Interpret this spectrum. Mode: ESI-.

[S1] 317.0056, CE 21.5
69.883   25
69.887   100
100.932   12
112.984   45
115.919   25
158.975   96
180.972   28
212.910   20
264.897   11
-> Likely inorganic or metal-containing ion. It comes off at 2131 s.

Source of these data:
Organism or sample type: Solanum lycopersicum
Instrument: Thermo Q Exactive Plus Orbitrap
Sample: material: roots; treatment: hypoxia (48 h waterlogging); method: C30 reversed phase, negative mode; strain: Moneymaker; extract: isopropanol/chloroform/methanol lipid extraction; chromatography: Reversed phase; Thermo Accucore C30 (150 x 2.1mm,2.6um)
Dataset: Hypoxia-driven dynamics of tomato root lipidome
